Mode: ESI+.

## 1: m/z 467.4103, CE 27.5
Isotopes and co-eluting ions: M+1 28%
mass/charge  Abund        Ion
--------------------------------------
56.037       17
57.070       85           C4H9+
71.086       80           C5H11+
81.070       42           C6H9+
85.101       49           C6H13+
90.081       20
91.950       62
95.086       100          C7H11+
109.101      58           C8H13+
123.118      26           C9H15+
183.176      32           C12H23O+
211.206      26           C14H27O+
439.966      23
467.412      43           precursor
ID: Ion formula probably C29H55O4+. Likely class: Glycerolipids. Retention time: 1100 s.

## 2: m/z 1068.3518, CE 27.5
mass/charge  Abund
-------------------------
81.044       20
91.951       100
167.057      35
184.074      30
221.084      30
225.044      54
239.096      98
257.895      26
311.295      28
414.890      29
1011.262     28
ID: Likely siloxane background ion. This scan alone may not settle the call. Retention time: 1100 s.

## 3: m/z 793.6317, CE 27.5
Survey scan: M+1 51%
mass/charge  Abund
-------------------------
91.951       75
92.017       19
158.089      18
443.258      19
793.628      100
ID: Ion formula C49H86NaO6+; adduct and structure open. This ion alone may not settle the call. Some main peaks are unassigned, so the spectrum may be mixed. Retention time: 1105 s.

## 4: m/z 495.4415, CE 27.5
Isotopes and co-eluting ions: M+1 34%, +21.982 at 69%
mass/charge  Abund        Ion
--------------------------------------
51.937       41
57.070       77           C4H9+
71.086       100          C5H11+
82.961       34
85.101       70           C6H13+
91.952       96
95.086       84           C7H11+
184.112      41
281.133      49
325.214      39
495.445      43           precursor
ID: Ion formula probably C31H59O4+. Retention time: 1094 s.

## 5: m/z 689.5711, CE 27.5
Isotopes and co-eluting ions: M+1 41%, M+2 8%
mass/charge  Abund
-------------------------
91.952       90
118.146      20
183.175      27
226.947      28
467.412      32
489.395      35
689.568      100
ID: Ion formula C41H78NaO6+; adduct and structure open. This ion alone may not settle the call. Retention time: 1100 s.

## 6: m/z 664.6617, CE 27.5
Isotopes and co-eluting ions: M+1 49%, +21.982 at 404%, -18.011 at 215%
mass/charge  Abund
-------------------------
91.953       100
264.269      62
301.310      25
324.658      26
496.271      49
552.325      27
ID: Ion formula probably C43H86NO3+. Some main peaks are unassigned, so the spectrum may be mixed. Retention time: 1100 s.

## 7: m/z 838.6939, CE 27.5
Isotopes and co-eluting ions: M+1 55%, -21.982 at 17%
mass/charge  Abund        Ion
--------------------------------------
64.969       15
67.055       24           C5H7+
71.086       35           C5H11+
79.054       21           C6H7+
81.070       57           C6H9+
83.086       27           C6H11+
85.101       21           C6H13+
91.948       36
91.954       44
95.086       88           C7H11+
95.091       21
109.102      29           C8H13+
119.086      18           C9H11+
121.102      20           C9H13+
121.935      17
131.086      33           C10H11+
135.117      38           C10H15+
137.134      16           C10H17+
183.176      35           C12H23O+
493.427      100          C31H57O4+
633.246      18
ID: Ion formula probably C53H92NO6+. Retention time: 1097 s.

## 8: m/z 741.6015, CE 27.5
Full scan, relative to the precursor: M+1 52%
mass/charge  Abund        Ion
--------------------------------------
58.082       7
68.955       8
78.968       6
81.070       9            C6H9+
82.988       8
91.950       28
95.086       8            C7H11+
142.002      9
242.928      9
423.687      9
461.360      16           C27H50NaO4+
467.412      15
519.442      19
541.422      20           C33H58NaO4+
741.600      100          precursor
ID: Ion formula C45H82NaO6+; adduct and structure open. Likely class: Glycerolipids. This scan alone may not settle the call. Retention time: 1097 s.

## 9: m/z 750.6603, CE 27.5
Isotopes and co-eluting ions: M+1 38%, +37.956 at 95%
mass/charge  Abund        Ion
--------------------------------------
57.070       26           C4H9+
61.928       16
67.055       24           C5H7+
69.070       17           C5H9+
71.086       40           C5H11+
81.070       23           C6H9+
83.086       19           C6H11+
91.952       100
95.086       52           C7H11+
109.102      33           C8H13+
138.091      20
145.168      21
240.843      20
352.303      21           C25H38N+
453.393      43           C28H53O4+
533.460      23           C34H61O4+
694.671      26           C44H88NO4+
ID: Ion formula probably C46H88NO6+. Retention time: 1105 s.

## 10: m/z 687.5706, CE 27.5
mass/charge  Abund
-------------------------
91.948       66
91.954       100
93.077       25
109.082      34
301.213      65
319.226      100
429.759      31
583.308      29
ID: Tentatively the lipid CE 20:4;O2 (C47H76O4, [M+H-H2O]+). The spectrum may be mixed. Retention time: 1098 s.

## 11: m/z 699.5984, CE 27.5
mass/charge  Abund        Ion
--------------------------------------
57.070       51           C4H9+
67.055       8            C5H7+
69.070       9            C5H9+
71.086       49           C5H11+
81.070       24           C6H9+
83.086       21           C6H11+
85.101       33           C6H13+
91.953       12
95.086       60           C7H11+
96.089       10
97.102       18           C7H13+
105.001      22           C3H5O2S+
109.102      33           C8H13+
110.105      9
123.117      14           C9H15+
169.159      7            C11H21O+
183.175      40           C12H23O+
184.179      14
426.368      7
439.379      24           C27H51O4+
440.384      41
453.395      8            C28H53O4+
454.401      22
467.410      8            C29H55O4+
468.414      13
481.427      39           C30H57O4+
482.431      100
496.448      8
ID: Ion C42H83O5S+, likely [M+H]+ of C42H82O5S; structure open. This scan alone may not settle the call. The spectrum may be mixed. Retention time: 1094 s.
Possible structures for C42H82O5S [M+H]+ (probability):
30% octadecyl 3-(3-octadecoxy-3-oxopropyl)sulfinylpropanoate, CCCCCCCCCCCCCCCCCCOC(=O)CCS(=O)CCC(=O)OCCCCCCCCCCCCCCCCCC
3% CC(C)CCCCCCCCCCCCCCCOC(=O)CC[S+]([O-])CCC(=O)OCCCCCCCCCCCCCCCC(C)C (in silico)
67% something else

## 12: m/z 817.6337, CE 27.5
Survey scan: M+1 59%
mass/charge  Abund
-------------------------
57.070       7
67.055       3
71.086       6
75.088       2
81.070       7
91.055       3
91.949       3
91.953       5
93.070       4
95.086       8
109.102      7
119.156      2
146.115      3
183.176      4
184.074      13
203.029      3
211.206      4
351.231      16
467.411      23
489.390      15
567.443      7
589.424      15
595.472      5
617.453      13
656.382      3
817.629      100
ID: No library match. No formula scored well. Low-mass fragments fit 109.102 C8H13+, 95.086 C7H11+, 93.070 C7H9+, 91.055 C7H7+, 81.070 C6H9+, 71.086 C5H11+, 67.055 C5H7+, 57.070 C4H9+. Retention time: 1100 s.

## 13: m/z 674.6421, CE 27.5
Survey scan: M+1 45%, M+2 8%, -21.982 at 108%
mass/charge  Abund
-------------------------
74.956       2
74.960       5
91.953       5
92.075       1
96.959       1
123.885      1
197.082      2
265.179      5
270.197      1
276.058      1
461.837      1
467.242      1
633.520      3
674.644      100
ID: Ion formula C42H85NNaO3+; adduct and structure open. This ion alone may not settle the call. Retention time: 1105 s.

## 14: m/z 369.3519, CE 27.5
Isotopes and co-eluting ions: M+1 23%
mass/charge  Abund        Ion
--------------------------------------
58.079       6
69.070       11           C5H9+
71.086       7            C5H11+
81.070       8            C6H9+
90.983       6
91.948       15
91.954       24
95.086       15           C7H11+
109.102      18           C8H13+
121.102      14           C9H13+
123.117      8            C9H15+
133.101      10           C10H13+
135.117      20           C10H15+
137.134      7            C10H17+
147.118      33           C11H15+
161.133      23           C12H17+
163.149      11           C12H19+
175.149      18           C13H19+
215.180      15           C16H23+
219.211      8            C16H27+
229.196      8            C17H25+
238.281      8
243.211      7            C18H27+
273.262      9
287.274      9            C21H35+
327.746      9
359.857      7
369.353      100          precursor
ID: [M+H-H2O]+ of C27H46O; a weak lead is Cholesterol, CC(C)CCCC(C)C1CCC2C3CC=C4CC(O)CCC4(C)C3CCC12C or something close to it. Retention time: 1102 s.

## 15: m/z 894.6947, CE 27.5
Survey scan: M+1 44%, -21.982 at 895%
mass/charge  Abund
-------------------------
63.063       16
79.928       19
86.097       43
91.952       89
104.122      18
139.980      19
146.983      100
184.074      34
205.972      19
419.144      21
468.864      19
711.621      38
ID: Ion formula probably C52H97NO8P+. Some main peaks are unassigned, so the spectrum may be mixed. Retention time: 1098 s.

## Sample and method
Organism or sample type: Mus musculus
Mass spectrometer: Thermo Q Exactive Orbitrap
Material: blood plasma
Medium: linoleic acid-enriched diet
Treatment: vehicle
This injection: chromatography: Reversed phase; Thermo Acclaim C30 (150 x 2.1mm,3um); diet: LA; sample source: Plasma
Study: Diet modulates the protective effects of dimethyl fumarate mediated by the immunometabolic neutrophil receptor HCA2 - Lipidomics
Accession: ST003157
